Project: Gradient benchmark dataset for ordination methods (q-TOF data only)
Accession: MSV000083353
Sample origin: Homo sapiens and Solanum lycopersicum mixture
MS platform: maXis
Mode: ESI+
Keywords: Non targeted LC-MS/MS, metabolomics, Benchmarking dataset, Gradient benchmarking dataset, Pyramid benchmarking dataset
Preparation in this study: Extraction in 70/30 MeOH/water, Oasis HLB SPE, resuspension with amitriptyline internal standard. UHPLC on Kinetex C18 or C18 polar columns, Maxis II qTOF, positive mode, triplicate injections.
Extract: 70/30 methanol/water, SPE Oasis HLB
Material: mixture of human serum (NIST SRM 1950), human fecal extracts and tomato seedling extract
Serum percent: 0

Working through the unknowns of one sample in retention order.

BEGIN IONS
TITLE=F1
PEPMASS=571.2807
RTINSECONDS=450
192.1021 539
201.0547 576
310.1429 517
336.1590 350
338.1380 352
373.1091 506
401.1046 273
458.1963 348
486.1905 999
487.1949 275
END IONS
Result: Tentatively O=C(C1C=CC(c2ccc3c(c2)OCO3)C(C=Cc2ccc3c(c2)OCO3)C1C(=O)N1CCCCC1)N1CCCCC1 or a related isomer (C34H38N2O6, [M+H]+). Likely class: Benzodioxoles. Confidence 0.51.
Peak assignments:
- 192.1021 = C11H14NO2+
- 201.0547 = C12H9O3+
- 310.1429 = C19H20NO3+
- 336.1590 = C21H22NO3+
- 338.1380 = C20H20NO4+
- 373.1091 = C23H17O5+
- 458.1963 = C28H28NO5+
- 486.1905 = C29H28NO6+ (loss of C5H11N)
Possible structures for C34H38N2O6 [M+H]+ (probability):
- O=C(C1C=CC(c2ccc3c(c2)OCO3)C(C=Cc2ccc3c(c2)OCO3)C1C(=O)N1CCCCC1)N1CCCCC1, p=0.16
- O=C(C1C=CC(c2ccc3c(c2)OCO3)C(C(=O)N2CCCCC2)C1C=Cc1ccc2c(c1)OCO2)N1CCCCC1, p=0.13
- Pipercyclobutanamide A(rel), O=C(C=CC1C(C=Cc2ccc3c(c2)OCO3)C(C(=O)N2CCCCC2)C1c1ccc2c(c1)OCO2)N1CCCCC1, p=0.05
- O=C(C=CC1C(c2ccc3c(c2)OCO3)C=CC(C(=O)N2CCCCC2)C1c1ccc2c(c1)OCO2)N1CCCCC1, p=0.05
- O=C(C1C(C=Cc2ccc3c(c2)OCO3)C(C=Cc2ccc3c(c2)OCO3)C1C(=O)N1CCCCC1)N1CCCCC1, p=0.03
- something else, p=0.58

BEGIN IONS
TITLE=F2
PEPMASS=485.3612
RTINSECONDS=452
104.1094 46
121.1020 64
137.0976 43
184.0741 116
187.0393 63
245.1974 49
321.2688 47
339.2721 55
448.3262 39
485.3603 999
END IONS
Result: Low-mass fragments fit 121.1020 C9H13+.

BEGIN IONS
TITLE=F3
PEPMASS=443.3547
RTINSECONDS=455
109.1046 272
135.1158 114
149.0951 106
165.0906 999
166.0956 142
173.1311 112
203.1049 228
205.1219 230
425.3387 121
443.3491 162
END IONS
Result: Ion formula probably C29H47O3+. Likely class: Prenol lipids. Confidence 0.60.
Peak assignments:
- 165.0906 = C10H13O2+
- 205.1219 = C13H17O2+
- 443.3491 = C29H47O3+ (precursor)

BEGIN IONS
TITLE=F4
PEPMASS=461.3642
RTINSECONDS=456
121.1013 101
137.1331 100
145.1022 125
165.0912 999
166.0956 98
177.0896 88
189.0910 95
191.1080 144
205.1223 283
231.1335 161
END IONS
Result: Likely formula C29H48O4 ([M+H]+, ion C29H49O4+). Likely class: Prenol lipids. Confidence 0.78.
Peak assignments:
- 121.1013 = C9H13+
- 137.1331 = C10H17+
- 145.1022 = C11H13+
- 165.0912 = C10H13O2+
- 189.0910 = C12H13O2+
- 205.1223 = C13H17O2+
Possible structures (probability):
- 13'-carboxy-alpha-tocopherol, Cc1c(C)c2c(c(C)c1O)CCC(C)(CCCC(C)CCCC(C)CCCC(C)C(=O)O)O2 as [M+H]+, p=0.40
- Cc1c(C)c2c(c(C)c1O)CCC(C)(CCCC(C)CCCC(C)(O)CCC(O)C(C)(C)O)O2 as [M+H-H2O]+, p=0.06
- something else, p=0.54

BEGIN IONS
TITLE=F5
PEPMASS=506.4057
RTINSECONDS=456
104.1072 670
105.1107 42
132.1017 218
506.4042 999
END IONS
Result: Low-mass fragments fit 104.1072 C5H14NO+. Commonly read as 104.1072 (choline), though other structures fit. Candidate ion formulas, none certain: C27H56NO7+ (78% of fragment height).

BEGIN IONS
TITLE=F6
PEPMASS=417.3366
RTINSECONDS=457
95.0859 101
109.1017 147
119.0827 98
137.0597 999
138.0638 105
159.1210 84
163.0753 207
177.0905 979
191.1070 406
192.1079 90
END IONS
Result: Likely formula C27H44O3 ([M+H]+, ion C27H45O3+). Confidence 0.76.
Peak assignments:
- 95.0859 = C7H11+
- 109.1017 = C8H13+
- 137.0597 = C8H9O2+
- 163.0753 = C10H11O2+
- 177.0905 = C11H13O2+
- 191.1070 = C12H15O2+

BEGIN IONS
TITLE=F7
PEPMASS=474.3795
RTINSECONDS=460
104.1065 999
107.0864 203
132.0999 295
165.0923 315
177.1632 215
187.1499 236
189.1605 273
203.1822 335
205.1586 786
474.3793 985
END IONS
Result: Ion formula probably C26H52NO6+. A better scan would help confirm this. Confidence 0.75.
Peak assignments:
- 104.1065 = C5H14NO+
- 107.0864 = C8H11+
- 177.1632 = C13H21+
- 205.1586 = C14H21O+
- 474.3793 = C26H52NO6+ (precursor)

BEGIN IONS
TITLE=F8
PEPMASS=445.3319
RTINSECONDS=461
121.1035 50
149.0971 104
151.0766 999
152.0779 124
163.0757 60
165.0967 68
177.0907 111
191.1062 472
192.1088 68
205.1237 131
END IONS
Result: Ion formula probably C28H45O4+. A better scan would help confirm this.

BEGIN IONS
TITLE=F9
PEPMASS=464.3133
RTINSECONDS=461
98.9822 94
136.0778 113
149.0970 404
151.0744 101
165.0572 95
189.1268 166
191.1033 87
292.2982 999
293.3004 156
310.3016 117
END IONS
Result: Ion formula C23H47NO6P+; adduct and structure open. A better scan would help confirm this.

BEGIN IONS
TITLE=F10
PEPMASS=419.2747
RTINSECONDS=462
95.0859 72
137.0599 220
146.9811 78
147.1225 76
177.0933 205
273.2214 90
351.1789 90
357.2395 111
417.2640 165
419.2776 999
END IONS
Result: Low-mass fragments fit 95.0859 C7H11+.

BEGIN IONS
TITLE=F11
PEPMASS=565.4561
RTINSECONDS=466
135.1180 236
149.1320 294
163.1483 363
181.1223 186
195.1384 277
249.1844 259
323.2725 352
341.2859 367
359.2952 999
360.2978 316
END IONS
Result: Low-mass fragments fit 163.1483 C12H19+, 149.1320 C11H17+.

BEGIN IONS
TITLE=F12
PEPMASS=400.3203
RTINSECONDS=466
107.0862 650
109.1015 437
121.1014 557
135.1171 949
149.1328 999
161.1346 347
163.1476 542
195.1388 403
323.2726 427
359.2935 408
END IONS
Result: Ion formula C26H42NO2+; adduct and structure open. Likely class: Steroids and steroid derivatives. A better scan would help confirm this. Confidence 0.92.
Peak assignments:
- 107.0862 = C8H11+
- 109.1015 = C8H13+
- 121.1014 = C9H13+
- 135.1171 = C10H15+
- 149.1328 = C11H17+
- 163.1476 = C12H19+
- 195.1388 = C12H19O2+
- 323.2726 = C24H35+ (loss of C2H7NO2)
- 359.2935 = C24H39O2+ (loss of C2H3N)

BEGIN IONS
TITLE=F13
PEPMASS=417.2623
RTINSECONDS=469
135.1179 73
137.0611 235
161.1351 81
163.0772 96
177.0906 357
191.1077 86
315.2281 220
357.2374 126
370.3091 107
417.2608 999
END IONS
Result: Likely formula C23H38O5 ([M+Na]+, ion C23H38NaO5+). Confidence 0.81.
Peak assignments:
- 135.1179 = C10H15+
- 177.0906 = C11H13O2+
- 191.1077 = C12H15O2+
- 315.2281 = C19H32NaO2+
- 417.2608 = C23H38NaO5+ (precursor)
Possible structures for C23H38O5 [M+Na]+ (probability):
- Norcholic acid, CC(CC(=O)O)C1CCC2C3C(O)CC4CC(O)CCC4(C)C3CC(O)C12C, p=0.10
- Noravicholic acid, CC(CC(=O)O)C1C(O)CC2C3C(O)CC4CC(O)CCC4(C)C3CCC21C, p=0.07
- Norhyocholic acid, CC(CC(=O)O)C1CCC2C3C(O)C(O)C4CC(O)CCC4(C)C3CCC12C, p=0.04
- CC(C(O)CO)C1CCC2C3C(O)C(=O)C4CC(O)CCC4(C)C3CCC12C, p=0.03
- something else, p=0.76

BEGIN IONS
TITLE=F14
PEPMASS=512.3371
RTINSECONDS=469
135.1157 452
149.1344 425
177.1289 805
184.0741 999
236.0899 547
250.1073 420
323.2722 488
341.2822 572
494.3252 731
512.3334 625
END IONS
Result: Losses from the precursor: H2O to 494.3252.

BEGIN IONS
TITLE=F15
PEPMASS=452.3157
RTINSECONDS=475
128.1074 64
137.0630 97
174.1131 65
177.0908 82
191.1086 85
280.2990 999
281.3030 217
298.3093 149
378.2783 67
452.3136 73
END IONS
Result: Ion formula probably C22H47NO6P+. Confidence 0.54.
Peak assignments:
- 128.1074 = C7H14NO+
- 174.1131 = C8H16NO3+
- 177.0908 = C11H13O2+
- 280.2990 = C19H38N+
- 298.3093 = C19H40NO+
- 378.2783 = C19H41NO4P+ (loss of C3H6O2)
- 452.3136 = C22H47NO6P+ (precursor)

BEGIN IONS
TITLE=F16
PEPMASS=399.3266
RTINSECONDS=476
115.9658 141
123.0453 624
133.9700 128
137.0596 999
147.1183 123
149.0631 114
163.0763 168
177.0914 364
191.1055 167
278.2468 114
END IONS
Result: Ion formula probably C27H43O2+. Confidence 0.80.
Peak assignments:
- 137.0596 = C8H9O2+
- 163.0763 = C10H11O2+
- 177.0914 = C11H13O2+
Possible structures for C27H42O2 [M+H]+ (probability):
- CC(=CCCC1(C)CCc2cc(O)cc(C)c2O1)CCC=C(C)CCCC(C)C, p=0.08
- CC(C)=CCCC(C)CCCC(C)=CCCC1(C)CCc2cc(O)cc(C)c2O1 (in silico), p=0.04
- CC(C)CCCC(C)C1CCC2C3CCC45OC4C(=O)C=CC5(C)C3CCC12C, p=0.04
- CC(C)CCCC(C)C1CCC2C3CC=C4CC(=O)C(=O)CC4(C)C3CCC12C, p=0.04
- something else, p=0.80

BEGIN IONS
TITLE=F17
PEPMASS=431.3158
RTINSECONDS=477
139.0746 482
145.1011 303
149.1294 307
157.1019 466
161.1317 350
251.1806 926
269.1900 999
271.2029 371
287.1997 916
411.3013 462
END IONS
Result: Ion formula C27H43O4+; adduct and structure open. A better scan would help confirm this.

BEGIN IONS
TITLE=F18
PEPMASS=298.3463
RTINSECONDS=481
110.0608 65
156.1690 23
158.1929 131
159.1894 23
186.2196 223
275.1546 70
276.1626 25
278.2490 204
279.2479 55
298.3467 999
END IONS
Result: Ion formula probably C20H44N+. A better scan would help confirm this.

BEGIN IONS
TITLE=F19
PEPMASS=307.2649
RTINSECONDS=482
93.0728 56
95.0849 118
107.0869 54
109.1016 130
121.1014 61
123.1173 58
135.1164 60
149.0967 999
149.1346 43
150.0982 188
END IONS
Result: A weak lead: FA 20:3, C20H34O2, [M+H]+. Confidence 0.63.
Peak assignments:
- 95.0849 = C7H11+
- 109.1016 = C8H13+
- 121.1014 = C9H13+
- 123.1173 = C9H15+
- 135.1164 = C10H15+
- 149.0967 = C10H13O+

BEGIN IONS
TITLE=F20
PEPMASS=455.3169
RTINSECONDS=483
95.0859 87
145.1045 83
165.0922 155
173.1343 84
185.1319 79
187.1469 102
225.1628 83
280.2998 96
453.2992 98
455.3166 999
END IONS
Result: Ion formula probably C29H43O4+.

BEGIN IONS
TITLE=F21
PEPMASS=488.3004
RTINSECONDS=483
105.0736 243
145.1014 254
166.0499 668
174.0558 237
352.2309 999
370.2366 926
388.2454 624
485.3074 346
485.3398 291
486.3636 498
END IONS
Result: Ion formula probably C26H43NNaO6+.

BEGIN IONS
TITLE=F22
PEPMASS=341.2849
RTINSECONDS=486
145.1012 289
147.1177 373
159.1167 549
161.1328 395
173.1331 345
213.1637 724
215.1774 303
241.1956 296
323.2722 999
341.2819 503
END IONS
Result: Candidate ion formulas, none certain: C24H37O+ (69% of fragment height). Assuming C24H37O+: fragments: 323.2722 C24H35+, 241.1956 C18H25+, 213.1637 C16H21+, 173.1331 C13H17+, 161.1328 C12H17+, 159.1167 C12H15+, 147.1177 C11H15+, 145.1012 C11H13+.

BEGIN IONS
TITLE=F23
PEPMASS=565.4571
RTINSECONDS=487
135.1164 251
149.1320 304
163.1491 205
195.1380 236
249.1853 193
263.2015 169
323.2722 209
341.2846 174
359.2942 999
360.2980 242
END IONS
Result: Low-mass fragments fit 163.1491 C12H19+, 149.1320 C11H17+, 135.1164 C10H15+.

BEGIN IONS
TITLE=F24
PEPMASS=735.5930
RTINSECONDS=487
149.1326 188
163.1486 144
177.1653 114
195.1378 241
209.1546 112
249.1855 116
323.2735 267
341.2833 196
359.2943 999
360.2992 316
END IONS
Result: Tentatively CC(CCC(=O)OC1CCC2(C)C(CCC3C2CCC2(C)C(C(C)CCC(=O)O)CCC32)C1)C1CCC2C3CCC4CC(O)CCC4(C)C3CCC12C or a related isomer (C48H78O5, [M+H]+). Confidence 0.51.
Peak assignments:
- 149.1326 = C11H17+
- 163.1486 = C12H19+
- 195.1378 = C12H19O2+
- 209.1546 = C13H21O2+
- 249.1855 = C16H25O2+
- 323.2735 = C24H35+
- 341.2833 = C24H37O+
- 359.2943 = C24H39O2+
Possible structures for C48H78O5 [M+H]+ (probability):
- CC(CCC(=O)OC1CCC2(C)C(CCC3C2CCC2(C)C(C(C)CCC(=O)O)CCC32)C1)C1CCC2C3CCC4CC(O)CCC4(C)C3CCC12C, p=0.25
- CC(CCC(=O)OC(=O)CCC(C)C1CCC2C3CCC4CC(O)CCC4(C)C3CCC12C)C1CCC2C3CCC4CC(O)CCC4(C)C3CCC12C, p=0.04
- something else, p=0.71

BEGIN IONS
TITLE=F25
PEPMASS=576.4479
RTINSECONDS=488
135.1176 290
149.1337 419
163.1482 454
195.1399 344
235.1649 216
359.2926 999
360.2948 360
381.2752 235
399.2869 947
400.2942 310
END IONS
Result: Low-mass fragments fit 163.1482 C12H19+, 135.1176 C10H15+.

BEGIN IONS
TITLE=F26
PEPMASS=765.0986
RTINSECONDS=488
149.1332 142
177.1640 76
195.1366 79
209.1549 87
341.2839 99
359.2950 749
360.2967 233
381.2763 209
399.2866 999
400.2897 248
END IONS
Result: Low-mass fragments fit 149.1332 C11H17+.

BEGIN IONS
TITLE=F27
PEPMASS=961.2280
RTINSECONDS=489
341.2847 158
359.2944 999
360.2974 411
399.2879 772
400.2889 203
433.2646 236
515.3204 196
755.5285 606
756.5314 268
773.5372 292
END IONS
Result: Unknown.

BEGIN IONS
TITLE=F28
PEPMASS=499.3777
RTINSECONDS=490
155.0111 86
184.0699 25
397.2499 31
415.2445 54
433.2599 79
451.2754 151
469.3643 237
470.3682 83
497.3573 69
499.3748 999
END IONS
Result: Ion formula probably C30H52NaO4+.

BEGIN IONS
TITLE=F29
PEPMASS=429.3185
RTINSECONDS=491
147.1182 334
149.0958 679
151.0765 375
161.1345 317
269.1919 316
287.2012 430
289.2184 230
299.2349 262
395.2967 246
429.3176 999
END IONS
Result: Not annotated.

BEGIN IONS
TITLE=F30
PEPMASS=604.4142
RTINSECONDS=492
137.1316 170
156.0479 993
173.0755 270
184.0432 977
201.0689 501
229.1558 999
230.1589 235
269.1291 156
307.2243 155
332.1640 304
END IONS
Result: Not annotated.

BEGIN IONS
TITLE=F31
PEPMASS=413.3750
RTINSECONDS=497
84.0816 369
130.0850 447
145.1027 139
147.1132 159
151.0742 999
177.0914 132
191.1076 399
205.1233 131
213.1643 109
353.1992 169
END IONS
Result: Ion formula probably C24H49N2O3+.

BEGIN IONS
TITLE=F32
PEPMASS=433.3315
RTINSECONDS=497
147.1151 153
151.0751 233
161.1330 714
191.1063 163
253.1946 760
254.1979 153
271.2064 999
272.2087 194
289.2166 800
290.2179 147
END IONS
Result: Likely Chlorogenin, CC1CCC2(OC1)OC1CC3C4CC(O)C5CC(O)CCC5(C)C4CCC3(C)C1C2C or a close isomer (C27H44O4, [M+H]+). Likely class: Prenol lipids. Confidence 0.85.
Peak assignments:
- 151.0751 = C9H11O2+
- 161.1330 = C12H17+
- 191.1063 = C12H15O2+
- 271.2064 = C19H27O+
- 289.2166 = C19H29O2+
Possible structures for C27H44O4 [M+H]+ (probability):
- Gitogenin, CC1CCC2(OC1)OC1CC3C4CCC5CC(O)C(O)CC5(C)C4CCC3(C)C1C2C, p=0.30
- 5beta-spirostan-1beta,3alpha-diol, CC1CCC2(OC1)OC1CC3C4CCC5CC(O)CC(O)C5(C)C4CCC3(C)C1C2C, p=0.09
- Digalogenin, CC1CCC2(OC1)OC1C(O)C3C4CCC5CC(O)CCC5(C)C4CCC3(C)C1C2C, p=0.08
- CC1CCC2(OC1)OC1CC3C4CCC5C(O)C(O)CCC5(C)C4CCC3(C)C1C2C, p=0.07
- Chlorogenin, CC1CCC2(OC1)OC1CC3C4CC(O)C5CC(O)CCC5(C)C4CCC3(C)C1C2C, p=0.06
- something else, p=0.40

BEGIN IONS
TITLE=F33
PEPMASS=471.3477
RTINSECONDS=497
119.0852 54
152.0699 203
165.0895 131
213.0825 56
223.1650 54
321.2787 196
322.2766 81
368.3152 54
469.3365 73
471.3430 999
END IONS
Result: Low-mass fragments fit 119.0852 C9H11+.

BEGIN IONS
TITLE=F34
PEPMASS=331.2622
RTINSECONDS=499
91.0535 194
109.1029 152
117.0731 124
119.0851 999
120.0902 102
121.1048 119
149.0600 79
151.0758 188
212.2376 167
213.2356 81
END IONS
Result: Likely formula C20H36O2 ([M+Na]+, ion C20H36NaO2+). A better scan would help confirm this. Confidence 0.72.
Peak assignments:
- 91.0535 = C7H7+
- 119.0851 = C9H11+
